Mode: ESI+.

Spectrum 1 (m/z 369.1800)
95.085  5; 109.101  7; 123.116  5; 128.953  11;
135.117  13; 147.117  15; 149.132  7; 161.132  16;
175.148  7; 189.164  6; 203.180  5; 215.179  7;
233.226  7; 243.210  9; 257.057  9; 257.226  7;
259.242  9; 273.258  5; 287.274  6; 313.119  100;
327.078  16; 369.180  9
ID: Best ion formula, uncertain: C21H25N2O4+. Eluted at 4.9 min.

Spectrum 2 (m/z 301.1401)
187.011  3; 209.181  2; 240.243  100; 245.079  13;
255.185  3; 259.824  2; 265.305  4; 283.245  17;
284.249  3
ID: Best ion formula, uncertain: C16H22NaO4+. Eluted at 5.0 min.

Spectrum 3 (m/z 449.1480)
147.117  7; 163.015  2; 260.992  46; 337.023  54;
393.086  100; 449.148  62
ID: Precursor loses C4H8 to 393.086. By mass alone: 147.117 C11H15+. Tentative formulas, best first: C19H31O8P2+, score 0.19. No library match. Eluted at 5.1 min.

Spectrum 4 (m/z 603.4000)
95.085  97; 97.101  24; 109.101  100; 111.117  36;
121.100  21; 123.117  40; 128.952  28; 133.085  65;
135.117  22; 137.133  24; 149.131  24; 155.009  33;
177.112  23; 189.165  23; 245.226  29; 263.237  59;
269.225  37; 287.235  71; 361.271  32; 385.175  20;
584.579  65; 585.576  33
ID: By mass alone: 137.133 C10H17+, 135.117 C10H15+, 133.085 C6H13O3+, 123.117 C9H15+, 111.117 C8H15+, 109.101 C8H13+, 97.101 C7H13+, 95.085 C7H11+. Possible markers: 133.085 (polyethylene glycol unit). Formula: undetermined. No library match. Eluted at 5.1 min.

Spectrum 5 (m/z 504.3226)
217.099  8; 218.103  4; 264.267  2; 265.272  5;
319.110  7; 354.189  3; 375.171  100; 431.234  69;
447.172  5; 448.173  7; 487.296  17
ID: Best ion formula, uncertain: C29H47NO4P+. Confidence 0.59. Eluted at 5.3 min.
Annotated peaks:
  217.099 = C10H18O3P+
  319.110 = C17H20O4P+ (loss of C12H27N)
  375.171 = C21H28O4P+ (loss of C8H19N)
  431.234 = C25H36O4P+ (loss of C4H11N)
  487.296 = C29H44O4P+ (loss of NH3)
Structure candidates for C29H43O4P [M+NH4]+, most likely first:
  CC(C)(C)c1cc2c(c(C(C)(C)C)c1)OP(=O)(O)Oc1c(cc(C(C)(C)C)cc1C(C)(C)C)C2: 0.47
  none of these: 0.53

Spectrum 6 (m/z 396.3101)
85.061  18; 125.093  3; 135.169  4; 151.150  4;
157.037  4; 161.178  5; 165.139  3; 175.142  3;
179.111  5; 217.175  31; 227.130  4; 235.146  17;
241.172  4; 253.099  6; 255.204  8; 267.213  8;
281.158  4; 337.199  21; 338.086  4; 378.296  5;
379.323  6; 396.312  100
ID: Best ion formula, uncertain: C23H42NO4+. This scan alone may not settle the call. Eluted at 5.4 min.

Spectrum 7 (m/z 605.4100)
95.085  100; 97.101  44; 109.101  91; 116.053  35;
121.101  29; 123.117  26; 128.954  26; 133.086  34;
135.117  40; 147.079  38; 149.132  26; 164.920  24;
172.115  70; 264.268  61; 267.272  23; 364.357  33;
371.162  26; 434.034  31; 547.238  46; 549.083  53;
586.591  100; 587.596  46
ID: By mass alone: 149.132 C11H17+, 135.117 C10H15+, 123.117 C9H15+, 121.101 C9H13+, 109.101 C8H13+, 97.101 C7H13+, 95.085 C7H11+. Formula: undetermined. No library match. Eluted at 5.6 min.

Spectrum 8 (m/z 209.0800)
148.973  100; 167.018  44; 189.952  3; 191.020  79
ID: Ion formula C11H13O4+; adduct and structure open. This scan alone may not settle the call. Much of the strong signal is not assigned to this ion. Eluted at 5.8 min.

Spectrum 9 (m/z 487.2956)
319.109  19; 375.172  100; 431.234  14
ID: Tentatively CC(C)(C)c1cc2c(c(C(C)(C)C)c1)OP(=O)(O)Oc1c(cc(C(C)(C)C)cc1C(C)(C)C)C2 (C29H43O4P, [M+H]+). Confidence 0.54. Eluted at 6.0 min.
Annotated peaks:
  319.109 = C17H20O4P+ (loss of C12H24)
  375.172 = C21H28O4P+ (loss of C8H16)
  431.234 = C25H36O4P+ (loss of C4H8)
Structure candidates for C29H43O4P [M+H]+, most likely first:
  CC(C)(C)c1cc2c(c(C(C)(C)C)c1)OP(=O)(O)Oc1c(cc(C(C)(C)C)cc1C(C)(C)C)C2: 0.54
  CC(C)(C)c1ccc2c(C(C)(C)C)c1Cc1c(C(C)(C)C)ccc(c1C(C)(C)C)OP(=O)(O)O2: 0.04
  COP1(=O)Oc2c(cc(C(C)(C)C)cc2C(C)(C)C)-c2cc(C(C)(C)C)cc(C(C)(C)C)c2O1: 0.04
  CC(C)(C)c1cc2c(c(C(C)(C)C)c1)Cc1c(cc(C(C)(C)C)cc1C(C)(C)C)OP(=O)(O)O2: 0.04
  none of these: 0.34

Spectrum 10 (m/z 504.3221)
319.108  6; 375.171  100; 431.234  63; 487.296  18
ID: Best ion formula, uncertain: C29H47NO4P+. Confidence 0.59. Eluted at 6.0 min.
Annotated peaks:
  319.108 = C17H20O4P+ (loss of C12H27N)
  375.171 = C21H28O4P+ (loss of C8H19N)
  431.234 = C25H36O4P+ (loss of C4H11N)
  487.296 = C29H44O4P+ (loss of NH3)
Structure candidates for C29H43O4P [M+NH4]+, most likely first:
  CC(C)(C)c1cc2c(c(C(C)(C)C)c1)OP(=O)(O)Oc1c(cc(C(C)(C)C)cc1C(C)(C)C)C2: 0.47
  none of these: 0.53

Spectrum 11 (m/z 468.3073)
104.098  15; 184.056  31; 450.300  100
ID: Best ion formula, uncertain: C22H47NO7P+. Eluted at 6.1 min.

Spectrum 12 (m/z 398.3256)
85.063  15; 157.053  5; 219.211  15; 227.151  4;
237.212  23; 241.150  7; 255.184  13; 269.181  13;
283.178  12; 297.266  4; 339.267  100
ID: Best ion formula, uncertain: C23H44NO4+. This scan alone may not settle the call. Eluted at 6.2 min.

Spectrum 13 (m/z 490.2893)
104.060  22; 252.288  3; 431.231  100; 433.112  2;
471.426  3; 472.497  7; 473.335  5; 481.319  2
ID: Best ion formula, uncertain: C22H46NNaO7P+. This scan alone may not settle the call. Much of the strong signal is not assigned to this ion. Eluted at 6.3 min.

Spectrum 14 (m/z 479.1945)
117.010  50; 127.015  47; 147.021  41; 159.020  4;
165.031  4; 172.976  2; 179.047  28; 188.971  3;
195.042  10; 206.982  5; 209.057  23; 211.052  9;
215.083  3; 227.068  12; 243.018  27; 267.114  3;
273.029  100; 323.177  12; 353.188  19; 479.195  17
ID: Likely formula C21H36O8P2 ([M+H]+, ion C21H37O8P2+). Confidence 0.81. Eluted at 6.5 min.
Annotated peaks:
  127.015 = C2H8O4P+
  147.021 = C5H8O3P+
  165.031 = C5H10O4P+
  179.047 = C6H12O4P+
  195.042 = C6H12O5P+
  206.982 = C2H9O7P2+
  209.057 = C7H14O5P+
  211.052 = C10H12O3P+
  243.018 = C6H13O6P2+
  273.029 = C7H15O7P2+
  323.177 = C18H28O3P+ (loss of C3H9O5P)
  353.188 = C19H30O4P+ (loss of C2H7O4P)
  479.195 = precursor
Structure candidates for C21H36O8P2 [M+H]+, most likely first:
  COP(=O)(OC)OCC1(CO)COP(Oc2ccc(C(C)(C)C)cc2C(C)(C)C)OC1 (in silico): 0.13
  none of these: 0.87

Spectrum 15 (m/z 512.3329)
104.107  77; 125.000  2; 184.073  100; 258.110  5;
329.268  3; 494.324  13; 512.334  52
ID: Tentatively the lipid LPC 16:0;O (C24H50NO8P, [M+H]+). Confidence 0.97. Eluted at 6.6 min.
Annotated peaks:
  104.107 = C5H14NO+
  184.073 = C5H15NO4P+
  258.110 = C8H21NO6P+
  494.324 = C24H49NO7P+ (loss of H2O)
  512.334 = precursor

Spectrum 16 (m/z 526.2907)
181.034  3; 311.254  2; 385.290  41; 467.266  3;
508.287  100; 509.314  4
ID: Best ion formula, uncertain: C30H36N7O2+. This scan alone may not settle the call. Eluted at 6.6 min.

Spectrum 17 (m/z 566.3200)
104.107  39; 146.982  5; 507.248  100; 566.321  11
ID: Probably LPC 20:4, C28H50NO7P, as [M+Na]+. Confidence 0.89. Eluted at 6.6 min.
Annotated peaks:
  104.107 = C5H14NO+
  146.982 = C2H5NaO4P+
  507.248 = C25H41NaO7P+ (loss of C3H9N)
  566.321 = precursor

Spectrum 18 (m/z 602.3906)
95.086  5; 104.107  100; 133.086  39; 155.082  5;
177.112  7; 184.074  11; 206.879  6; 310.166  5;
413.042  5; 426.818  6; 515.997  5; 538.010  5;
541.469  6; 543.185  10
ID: By mass alone: 133.086 C6H13O3+, 104.107 C5H14NO+. Possible markers: 133.086 (polyethylene glycol unit), 104.107 (choline). Formula: undetermined. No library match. Eluted at 6.7 min.

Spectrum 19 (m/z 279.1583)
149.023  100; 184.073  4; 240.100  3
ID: [M+H]+ of C16H22O4; a weak lead is Dibutyl phthalate, CCCCOC(=O)c1ccccc1C(=O)OCCCC or something close to it. Confidence 0.52. Eluted at 6.7 min.
Annotated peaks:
  149.023 = C8H5O3+ (loss of C8H18O)
Structure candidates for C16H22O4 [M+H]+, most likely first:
  Dibutyl phthalate, CCCCOC(=O)c1ccccc1C(=O)OCCCC: 0.52
  Diisobutyl phthalate, CC(C)COC(=O)c1ccccc1C(=O)OCC(C)C: 0.07
  MEHP, CCCCC(CC)COC(=O)c1ccccc1C(=O)O: 0.05
  none of these: 0.36

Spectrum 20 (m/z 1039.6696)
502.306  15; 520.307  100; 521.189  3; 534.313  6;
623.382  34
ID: Best ion formula, uncertain: C52H101N2O14P2+. This scan alone may not settle the call. Much of the strong signal is not assigned to this ion. Eluted at 6.8 min.

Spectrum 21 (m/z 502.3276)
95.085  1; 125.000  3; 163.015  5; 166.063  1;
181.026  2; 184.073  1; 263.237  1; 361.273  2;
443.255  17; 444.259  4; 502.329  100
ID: Best ion formula, uncertain: C26H49NO6P+. Confidence 0.88. Eluted at 6.8 min.
Annotated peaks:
  125.000 = C2H6O4P+
  163.015 = C5H8O4P+
  166.063 = C5H13NO3P+
  181.026 = C5H10O5P+
  184.073 = C5H15NO4P+
  361.273 = C23H37O3+ (loss of C3H12NO3P)
  443.255 = C23H40O6P+ (loss of C3H9N)
  502.329 = precursor

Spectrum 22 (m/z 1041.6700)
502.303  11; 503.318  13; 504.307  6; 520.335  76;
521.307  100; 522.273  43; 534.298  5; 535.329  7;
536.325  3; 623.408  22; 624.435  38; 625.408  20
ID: Best ion formula, uncertain: C52H101N2O14P2+. The selected precursor is its M+2 isotope peak. Eluted at 6.8 min.

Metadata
Organism: Homo sapiens
MS platform: LTQ Velos ETD
Material: blood plasma
Method: LC-MS/MS lipidomics positive mode
Clinical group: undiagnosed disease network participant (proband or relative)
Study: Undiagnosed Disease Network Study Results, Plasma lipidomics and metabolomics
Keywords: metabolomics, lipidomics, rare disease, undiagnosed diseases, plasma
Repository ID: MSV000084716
